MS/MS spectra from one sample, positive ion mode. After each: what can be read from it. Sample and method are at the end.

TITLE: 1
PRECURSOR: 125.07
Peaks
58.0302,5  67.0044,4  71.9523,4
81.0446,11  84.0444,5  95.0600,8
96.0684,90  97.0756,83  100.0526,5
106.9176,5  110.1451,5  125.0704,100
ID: Low-mass fragments fit 97.0756 C5H9N2+, 95.0600 C5H7N2+, 84.0444 C4H6NO+, 81.0446 C4H5N2+. RT 10.9 min.

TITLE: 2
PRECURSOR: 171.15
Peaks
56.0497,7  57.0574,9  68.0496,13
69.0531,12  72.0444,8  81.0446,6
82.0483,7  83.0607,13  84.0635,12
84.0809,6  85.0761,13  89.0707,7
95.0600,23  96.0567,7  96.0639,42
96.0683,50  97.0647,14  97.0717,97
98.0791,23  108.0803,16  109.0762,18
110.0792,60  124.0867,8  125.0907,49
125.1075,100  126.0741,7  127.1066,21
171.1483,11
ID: Low-mass fragments fit 125.1075 C7H13N2+, 89.0707 C3H9N2O+, 85.0761 C4H9N2+, 84.0809 C5H10N+, 83.0607 C4H7N2+, 72.0444 C3H6NO+, 68.0496 C4H6N+, 56.0497 C3H6N+. RT 10.9 min.

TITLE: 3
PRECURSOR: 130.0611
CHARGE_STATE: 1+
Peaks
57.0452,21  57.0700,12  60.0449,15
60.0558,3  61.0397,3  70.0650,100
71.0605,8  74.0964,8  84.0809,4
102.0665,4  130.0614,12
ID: Low-mass fragments fit 71.0605 C3H7N2+, 60.0449 C2H6NO+, 57.0700 C4H9+, 57.0452 C2H5N2+. RT 10.9 min.

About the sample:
Sample origin: Homo sapiens
MS platform: Q Exactive
This injection: extract: chloroform/methanol/water (1:3:1); method: pHILIC, Q Exactive, positive mode MS/MS; smoking: NonSmoker; material: urine; clinical group: resistant hypertension patients
Study: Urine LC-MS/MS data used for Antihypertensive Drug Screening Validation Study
